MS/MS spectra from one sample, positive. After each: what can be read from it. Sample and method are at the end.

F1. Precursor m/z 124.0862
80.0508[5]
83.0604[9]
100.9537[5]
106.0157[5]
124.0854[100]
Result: Ion formula C6H10N3+; adduct and structure open. A better scan would help confirm this. RT = 8.3 min

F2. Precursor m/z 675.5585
135.1162[11] "C10H15+"
215.1816[8]
247.1730[6]
283.2634[37] "C18H35O2+"
311.2784[7]
321.2637[7] "C17H37O5+"
339.2687[17] "C24H35O+"
357.2783[100] "C24H37O2+"
358.2822[24]
375.2845[7]
Result: C42H75O6+; most likely C42H74O6 as [M+H]+. No structure assigned. Class: Steroids and steroid derivatives. RT = 8.5 min.
Candidates for C42H74O6 [M+H]+, with the chance of each: CCCCCCC(O)CCCCCCCCCCC(=O)OC1CCC2(C)C(CCC3C2CC(O)C2(C)C(C(C)CCC(=O)O)CCC32)C1 (in silico): 0.08; CCCCCCC(O)CCCCCCCCCCC(=O)OC1CCC2(C)C(C1)CC(O)C1C2CCC2(C)C(C(C)CCC(=O)O)CCC12 (in silico): 0.06; none of these: 0.86

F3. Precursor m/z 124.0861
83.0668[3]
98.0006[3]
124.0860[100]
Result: Ion formula C6H10N3+; adduct and structure open. A better scan would help confirm this. RT = 8.6 min

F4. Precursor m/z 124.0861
82.0651[5] "C5H8N+ (CH2N2 lost)"
84.8990[4]
107.0597[10] "C6H7N2+ (NH3 lost)"
124.0873[100] "C6H10N3+ (precursor)"
Result: C6H10N3+; most likely C6H9N3 as [M+H]+. No structure assigned. RT = 8.8 min.
Candidates for C6H9N3 [M+H]+, with the chance of each: 2-amino-4,6-dimethylpyrimidine, Cc1cc(C)nc(N)n1: 0.26; benzene-1,3,5-triamine, Nc1cc(N)cc(N)c1: 0.03; none of these: 0.71

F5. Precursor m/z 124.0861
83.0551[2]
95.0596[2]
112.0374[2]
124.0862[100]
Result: Ion formula C6H10N3+; adduct and structure open. A better scan would help confirm this. RT = 8.8 min

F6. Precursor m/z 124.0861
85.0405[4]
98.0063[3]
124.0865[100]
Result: Ion formula probably C6H10N3+. A better scan would help confirm this. RT = 8.8 min

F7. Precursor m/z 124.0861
83.0603[9] "C4H7N2+ (C2H3N lost)"
88.0054[3]
107.0613[2]
124.0857[100] "C6H10N3+ (precursor)"
Result: Ion formula C6H10N3+; adduct and structure open. A better scan would help confirm this. RT = 9.3 min

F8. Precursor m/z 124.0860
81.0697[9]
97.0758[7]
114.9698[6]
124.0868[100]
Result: Ion formula probably C6H10N3+. A better scan would help confirm this. RT = 9.3 min

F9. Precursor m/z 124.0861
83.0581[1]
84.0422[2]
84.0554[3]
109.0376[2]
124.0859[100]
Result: Ion formula C6H10N3+; adduct and structure open. A better scan would help confirm this. RT = 9.5 min

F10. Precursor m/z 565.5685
281.2965[31]
282.2786[87] "C18H36NO+"
283.2838[20]
299.3040[39] "C18H39N2O+"
300.3099[10]
309.3306[22]
310.3094[80] "C20H40NO+"
311.3172[15]
327.3374[40] "C20H43N2O+"
565.5681[100] "C36H73N2O2+ (precursor)"
Result: Likely N-[2-(hexadecanoylamino)ethyl]octadecanamide, CCCCCCCCCCCCCCCCCC(=O)NCCNC(=O)CCCCCCCCCCCCCCC or a close isomer (C36H72N2O2, [M+H]+). RT = 9.5 min.
Candidates for C36H72N2O2 [M+H]+, with the chance of each: N-[2-(hexadecanoylamino)ethyl]octadecanamide, CCCCCCCCCCCCCCCCCC(=O)NCCNC(=O)CCCCCCCCCCCCCCC: 0.72; none of these: 0.28

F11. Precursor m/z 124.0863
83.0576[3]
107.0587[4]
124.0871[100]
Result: Ion formula C6H10N3+; adduct and structure open. A better scan would help confirm this. RT = 9.8 min

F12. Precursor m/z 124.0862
83.0595[10] "C4H7N2+ (C2H3N lost)"
97.0088[2]
124.0860[100] "C6H10N3+ (precursor)"
Result: Ion formula C6H10N3+; adduct and structure open. A better scan would help confirm this. RT = 9.8 min

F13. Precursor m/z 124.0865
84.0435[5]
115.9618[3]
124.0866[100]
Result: Ion formula probably C6H10N3+. A better scan would help confirm this. RT = 9.8 min

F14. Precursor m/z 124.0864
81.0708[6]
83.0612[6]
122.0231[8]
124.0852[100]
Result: Ion formula probably C6H10N3+. RT = 9.9 min

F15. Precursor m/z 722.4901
327.0774[17]
439.2021[26] "C26H32O4P+"
495.2657[45] "C30H40O4P+"
496.2713[15]
551.3276[13] "C34H48O4P+ (C10H21NO lost)"
607.3907[30] "C38H56O4P+ (C6H13NO lost)"
608.3924[13]
663.4545[100] "C42H64O4P+ (C2H5NO lost)"
664.4576[43]
685.4351[21]
Result: Ion formula probably C44H69NO5P+. RT = 9.9 min

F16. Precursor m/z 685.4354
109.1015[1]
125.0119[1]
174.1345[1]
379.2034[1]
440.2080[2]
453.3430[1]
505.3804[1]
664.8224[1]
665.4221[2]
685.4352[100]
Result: Ion formula C42H63NaO4P+; adduct and structure open. Another ion of the same compound would help confirm this. RT = 9.9 min

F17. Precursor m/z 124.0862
107.0608[3] "C6H7N2+ (NH3 lost)"
121.0437[3]
124.0862[100] "C6H10N3+ (precursor)"
Result: C6H10N3+; most likely C6H9N3 as [M+H]+. No structure assigned. A better scan would help confirm this. RT = 9.9 min.
Candidates for C6H9N3 [M+H]+, with the chance of each: 2-amino-4,6-dimethylpyrimidine, Cc1cc(C)nc(N)n1: 0.28; benzene-1,3,5-triamine, Nc1cc(N)cc(N)c1: 0.14; benzene-1,2,4-triamine, Nc1ccc(N)c(N)c1: 0.04; none of these: 0.54

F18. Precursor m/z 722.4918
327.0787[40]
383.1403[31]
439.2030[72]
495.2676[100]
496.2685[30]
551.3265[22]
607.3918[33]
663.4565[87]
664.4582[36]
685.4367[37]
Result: Ion formula probably C44H69NO5P+. RT = 9.9 min

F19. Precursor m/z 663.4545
251.0443[22]
327.0775[54]
383.1405[43] "C22H24O4P+"
439.2041[100] "C26H32O4P+"
440.2111[22] "C26H33O4P+•"
495.2697[66]
551.3266[32] "C34H48O4P+ (C8H16 lost)"
607.3917[68] "C38H56O4P+ (C4H8 lost)"
608.3933[29]
663.4500[55] "C42H64O4P+ (precursor)"
Result: Likely Tris(2,4-di-tert-butylphenyl)phosphate, CC(C)(C)c1ccc(OP(=O)(Oc2ccc(C(C)(C)C)cc2C(C)(C)C)Oc2ccc(C(C)(C)C)cc2C(C)(C)C)c(C(C)(C)C)c1 (C42H63O4P, [M+H]+). RT = 9.9 min.
Candidates for C42H63O4P [M+H]+, with the chance of each: Tris(2,4-di-tert-butylphenyl)phosphate, CC(C)(C)c1ccc(OP(=O)(Oc2ccc(C(C)(C)C)cc2C(C)(C)C)Oc2ccc(C(C)(C)C)cc2C(C)(C)C)c(C(C)(C)C)c1: 0.82; none of these: 0.18

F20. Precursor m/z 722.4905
251.0446[20] "C12H12O4P+"
327.0778[52]
383.1411[23]
439.2031[56] "C26H32O4P+"
495.2673[100]
496.2688[30]
607.3910[23] "C38H56O4P+ (C6H13NO lost)"
663.4543[94] "C42H64O4P+ (C2H5NO lost)"
664.4595[48] "C42H65O4P+•"
685.4344[77]
Result: Ion formula probably C44H69NO5P+. RT = 9.9 min

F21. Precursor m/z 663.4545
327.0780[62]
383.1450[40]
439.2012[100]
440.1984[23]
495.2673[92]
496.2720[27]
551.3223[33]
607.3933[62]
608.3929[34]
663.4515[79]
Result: Likely Tris(2,4-di-tert-butylphenyl)phosphate, CC(C)(C)c1ccc(OP(=O)(Oc2ccc(C(C)(C)C)cc2C(C)(C)C)Oc2ccc(C(C)(C)C)cc2C(C)(C)C)c(C(C)(C)C)c1 (C42H63O4P, [M+H]+). RT = 9.9 min

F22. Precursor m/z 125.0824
83.0609[14] "C4H7N2+ (CH2N2 lost)"
84.0547[8] "C3H6N3+ (C2H3N lost)"
106.0180[12]
125.0828[100] "C5H9N4+ (precursor)"
Result: Ion formula probably C5H9N4+. RT = 9.9 min

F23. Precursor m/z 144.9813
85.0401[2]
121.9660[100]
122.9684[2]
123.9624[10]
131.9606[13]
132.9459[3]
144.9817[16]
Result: Likely inorganic or metal-containing ion. RT = 10.0 min
